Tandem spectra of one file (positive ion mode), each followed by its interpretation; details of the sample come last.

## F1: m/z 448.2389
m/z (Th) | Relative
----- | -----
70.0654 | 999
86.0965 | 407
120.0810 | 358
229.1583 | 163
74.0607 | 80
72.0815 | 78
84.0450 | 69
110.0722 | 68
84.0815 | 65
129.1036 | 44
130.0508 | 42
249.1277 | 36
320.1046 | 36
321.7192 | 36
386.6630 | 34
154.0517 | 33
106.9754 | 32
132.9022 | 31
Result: By mass alone: 120.0810 C8H10N+, 86.0965 C5H12N+, 70.0654 C4H8N+. Formula candidates: C30H30N3O+ (77% of fragment height). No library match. Retention time: 1.8 min.

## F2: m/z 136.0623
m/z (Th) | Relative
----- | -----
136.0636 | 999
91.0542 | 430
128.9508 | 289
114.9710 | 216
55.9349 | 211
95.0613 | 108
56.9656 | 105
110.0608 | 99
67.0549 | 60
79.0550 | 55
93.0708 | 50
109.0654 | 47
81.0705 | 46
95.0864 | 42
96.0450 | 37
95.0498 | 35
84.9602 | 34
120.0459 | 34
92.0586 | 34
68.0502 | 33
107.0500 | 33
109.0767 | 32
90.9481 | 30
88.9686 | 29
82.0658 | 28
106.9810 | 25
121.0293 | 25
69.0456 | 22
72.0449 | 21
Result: Ion formula probably C5H6N5+. The call may need more than this one scan. Retention time: 1.7 min.

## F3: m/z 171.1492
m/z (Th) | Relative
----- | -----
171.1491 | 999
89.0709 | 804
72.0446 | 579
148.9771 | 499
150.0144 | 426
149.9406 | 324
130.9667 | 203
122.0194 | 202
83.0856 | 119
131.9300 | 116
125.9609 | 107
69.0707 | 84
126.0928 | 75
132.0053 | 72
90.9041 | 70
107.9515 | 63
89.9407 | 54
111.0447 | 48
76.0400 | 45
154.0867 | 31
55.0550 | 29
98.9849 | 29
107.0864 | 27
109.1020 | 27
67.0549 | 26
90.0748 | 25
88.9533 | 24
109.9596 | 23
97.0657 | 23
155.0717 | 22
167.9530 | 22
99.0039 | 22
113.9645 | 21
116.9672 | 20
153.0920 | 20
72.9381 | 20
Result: Ion formula probably C9H19N2O+. A better scan would help confirm this. Retention time: 1.7 min.

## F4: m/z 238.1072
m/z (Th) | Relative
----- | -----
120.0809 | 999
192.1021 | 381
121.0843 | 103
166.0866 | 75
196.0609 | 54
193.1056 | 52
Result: Precursor loses CH2O2 to 192.1021. Tentatively N-lactoyl-phenylalanine, CC(O)C(=O)NC(Cc1ccccc1)C(=O)O (C12H15NO4, [M+H]+). Class: Carboxylic acids and derivatives. Retention time: 2.0 min.
Possible structures for C12H15NO4 [M+H]+ (probability): 0.59 N-lactoyl-phenylalanine, CC(O)C(=O)NC(Cc1ccccc1)C(=O)O; 0.07 3-hydroxypropionyl phenylalanine, O=C(CCO)NC(Cc1ccccc1)C(=O)O; 0.34 not listed

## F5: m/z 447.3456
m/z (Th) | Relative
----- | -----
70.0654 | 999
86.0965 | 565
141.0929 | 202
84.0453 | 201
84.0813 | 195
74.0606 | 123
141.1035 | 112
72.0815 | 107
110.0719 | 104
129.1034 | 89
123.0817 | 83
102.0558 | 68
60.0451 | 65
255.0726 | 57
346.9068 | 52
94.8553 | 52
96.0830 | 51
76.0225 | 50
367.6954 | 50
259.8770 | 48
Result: By mass alone: 86.0965 C5H12N+, 84.0453 C4H6NO+, 70.0654 C4H8N+. No confident formula. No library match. Retention time: 1.7 min.

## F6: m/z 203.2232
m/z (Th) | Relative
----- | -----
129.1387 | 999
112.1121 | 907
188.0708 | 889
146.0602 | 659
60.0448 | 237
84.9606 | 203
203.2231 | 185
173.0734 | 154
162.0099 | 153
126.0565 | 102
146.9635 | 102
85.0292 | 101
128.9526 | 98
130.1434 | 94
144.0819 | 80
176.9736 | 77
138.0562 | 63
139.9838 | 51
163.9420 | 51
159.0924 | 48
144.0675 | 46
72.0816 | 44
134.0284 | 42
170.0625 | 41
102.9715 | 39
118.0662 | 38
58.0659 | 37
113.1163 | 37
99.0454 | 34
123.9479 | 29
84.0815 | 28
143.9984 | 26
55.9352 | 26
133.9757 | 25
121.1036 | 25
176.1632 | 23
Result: [M+H]+ of C10H26N4, probably Spermine, NCCCNCCCCNCCCN. Much of the strong signal is not assigned to this ion. Retention time: 1.6 min.

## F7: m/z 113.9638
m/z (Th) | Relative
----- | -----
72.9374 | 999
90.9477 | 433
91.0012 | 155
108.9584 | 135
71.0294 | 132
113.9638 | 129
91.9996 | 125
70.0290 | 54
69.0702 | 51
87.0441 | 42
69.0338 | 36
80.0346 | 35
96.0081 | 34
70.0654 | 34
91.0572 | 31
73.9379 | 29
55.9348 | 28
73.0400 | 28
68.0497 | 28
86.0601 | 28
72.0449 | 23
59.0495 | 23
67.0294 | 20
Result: Probably not a sample metabolite as such: iron adduct ion, FeC2H4NO+. Retention time: 2.0 min.

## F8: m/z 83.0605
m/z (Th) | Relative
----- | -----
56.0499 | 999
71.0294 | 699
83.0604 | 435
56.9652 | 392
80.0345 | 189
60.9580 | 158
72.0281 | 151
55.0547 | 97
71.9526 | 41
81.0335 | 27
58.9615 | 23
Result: Precursor loses HCN to 56.0499. Ion formula probably C4H7N2+. The call may need more than this one scan. Much of the strong signal is not assigned to this ion. Retention time: 1.7 min.

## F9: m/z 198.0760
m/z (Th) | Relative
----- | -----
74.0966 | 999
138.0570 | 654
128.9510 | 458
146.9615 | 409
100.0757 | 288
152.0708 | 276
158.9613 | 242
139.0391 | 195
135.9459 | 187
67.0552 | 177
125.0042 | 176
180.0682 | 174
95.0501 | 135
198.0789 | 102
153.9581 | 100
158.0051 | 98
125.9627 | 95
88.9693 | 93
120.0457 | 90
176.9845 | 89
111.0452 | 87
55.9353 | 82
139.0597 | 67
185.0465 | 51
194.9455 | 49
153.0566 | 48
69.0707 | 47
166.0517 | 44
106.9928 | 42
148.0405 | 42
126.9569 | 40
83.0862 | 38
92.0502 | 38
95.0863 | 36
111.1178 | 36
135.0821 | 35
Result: Precursor loses CH2O2 to 152.0708. Ion formula probably C9H12NO4+. A better scan would help confirm this. Retention time: 1.6 min.

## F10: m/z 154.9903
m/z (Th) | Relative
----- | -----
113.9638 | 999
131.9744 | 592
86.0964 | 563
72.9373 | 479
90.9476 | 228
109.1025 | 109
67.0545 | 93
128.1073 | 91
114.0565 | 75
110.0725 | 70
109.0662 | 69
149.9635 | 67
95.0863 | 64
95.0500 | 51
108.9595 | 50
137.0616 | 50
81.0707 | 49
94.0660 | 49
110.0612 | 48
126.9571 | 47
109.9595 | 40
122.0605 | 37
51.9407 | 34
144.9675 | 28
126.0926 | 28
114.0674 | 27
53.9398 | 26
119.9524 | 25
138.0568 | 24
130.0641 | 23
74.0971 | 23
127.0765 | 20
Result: Probably not a sample metabolite as such: iron adduct ion, FeC4H7N2O+. Retention time: 1.8 min.

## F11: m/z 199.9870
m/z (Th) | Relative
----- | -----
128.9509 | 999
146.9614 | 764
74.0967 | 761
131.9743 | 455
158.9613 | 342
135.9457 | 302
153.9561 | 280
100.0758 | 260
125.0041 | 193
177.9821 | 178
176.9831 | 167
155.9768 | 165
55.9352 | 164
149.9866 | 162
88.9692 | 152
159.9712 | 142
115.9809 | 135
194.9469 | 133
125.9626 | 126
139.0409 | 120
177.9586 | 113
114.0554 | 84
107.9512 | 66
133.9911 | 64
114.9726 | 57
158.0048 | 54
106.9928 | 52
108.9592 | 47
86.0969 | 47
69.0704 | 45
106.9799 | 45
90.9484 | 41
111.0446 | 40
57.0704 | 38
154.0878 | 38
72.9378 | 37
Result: Reads as inorganic or metal-containing ion. Retention time: 1.6 min.

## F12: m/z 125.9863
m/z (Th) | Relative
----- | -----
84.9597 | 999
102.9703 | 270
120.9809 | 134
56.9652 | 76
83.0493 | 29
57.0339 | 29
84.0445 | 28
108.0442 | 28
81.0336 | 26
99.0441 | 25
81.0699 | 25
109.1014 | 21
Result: Probably not a sample metabolite as such: calcium adduct ion, CaC3H4NO2+. Retention time: 1.8 min.

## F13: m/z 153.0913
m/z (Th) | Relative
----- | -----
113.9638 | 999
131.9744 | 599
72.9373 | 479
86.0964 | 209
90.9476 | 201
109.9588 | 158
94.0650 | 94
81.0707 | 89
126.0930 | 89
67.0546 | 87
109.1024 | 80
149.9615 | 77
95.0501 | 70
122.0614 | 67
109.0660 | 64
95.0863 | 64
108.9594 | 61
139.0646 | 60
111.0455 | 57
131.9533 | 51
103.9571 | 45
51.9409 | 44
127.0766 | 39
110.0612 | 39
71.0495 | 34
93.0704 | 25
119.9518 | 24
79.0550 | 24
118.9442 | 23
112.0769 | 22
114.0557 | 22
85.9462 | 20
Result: By mass alone: 94.0650 C6H8N+, 81.0707 C6H9+, 67.0546 C5H7+. No confident formula. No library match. Retention time: 1.8 min.

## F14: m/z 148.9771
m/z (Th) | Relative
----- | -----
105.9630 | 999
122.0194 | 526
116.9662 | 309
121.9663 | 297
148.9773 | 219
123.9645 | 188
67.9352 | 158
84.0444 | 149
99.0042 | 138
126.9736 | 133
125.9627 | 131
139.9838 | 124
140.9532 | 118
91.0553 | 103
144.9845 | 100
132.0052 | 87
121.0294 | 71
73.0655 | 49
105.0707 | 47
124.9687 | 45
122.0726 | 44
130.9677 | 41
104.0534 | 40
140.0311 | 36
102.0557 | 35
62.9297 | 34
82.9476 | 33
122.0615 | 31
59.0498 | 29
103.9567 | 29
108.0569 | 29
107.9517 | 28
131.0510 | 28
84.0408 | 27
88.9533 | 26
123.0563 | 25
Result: Reads as inorganic or metal-containing ion. Retention time: 1.7 min.

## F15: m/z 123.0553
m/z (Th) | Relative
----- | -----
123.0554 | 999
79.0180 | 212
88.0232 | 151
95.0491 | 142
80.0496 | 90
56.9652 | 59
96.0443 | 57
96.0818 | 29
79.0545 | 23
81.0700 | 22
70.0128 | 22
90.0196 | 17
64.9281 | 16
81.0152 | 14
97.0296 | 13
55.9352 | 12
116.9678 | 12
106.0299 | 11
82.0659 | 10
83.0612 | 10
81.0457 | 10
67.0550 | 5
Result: Precursor loses HCN to 96.0443, HNCO to 80.0496. Tentatively Nicotinamide, NC(=O)c1cccnc1 (C6H6N2O, [M+H]+). Retention time: 1.7 min.

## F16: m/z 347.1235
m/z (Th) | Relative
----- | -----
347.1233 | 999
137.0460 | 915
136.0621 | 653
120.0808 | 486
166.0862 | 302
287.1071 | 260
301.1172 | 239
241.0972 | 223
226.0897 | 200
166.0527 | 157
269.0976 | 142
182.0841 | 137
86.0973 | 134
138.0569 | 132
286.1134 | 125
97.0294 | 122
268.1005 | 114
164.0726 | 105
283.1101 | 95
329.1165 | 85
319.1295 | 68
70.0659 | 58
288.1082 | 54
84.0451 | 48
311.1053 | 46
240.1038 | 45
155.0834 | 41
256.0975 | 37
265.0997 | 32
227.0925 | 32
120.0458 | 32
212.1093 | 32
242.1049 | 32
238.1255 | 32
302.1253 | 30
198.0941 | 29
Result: Precursor loses CH2O2 to 301.1172. Ion formula probably C17H19N2O6+. A better scan would help confirm this. Retention time: 1.8 min.

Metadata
Organism or sample type: Mus musculus
Mass spectrometer: Q-Exactive
Study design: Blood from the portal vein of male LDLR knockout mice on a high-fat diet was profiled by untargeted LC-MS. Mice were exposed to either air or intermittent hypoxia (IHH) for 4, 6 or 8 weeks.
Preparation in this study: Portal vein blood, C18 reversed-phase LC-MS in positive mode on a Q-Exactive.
Sample metadata: genotype: LDLR knockout; material: portal vein blood; latitude and longitude as deposited: 32.84 N, 117.26 W; medium: high-fat diet; method: C18 reversed-phase, positive mode, Q-Exactive; treatment: intermittent hypoxia (IHH); time: 6 weeks
Data set: Mouse Blood Metabolites
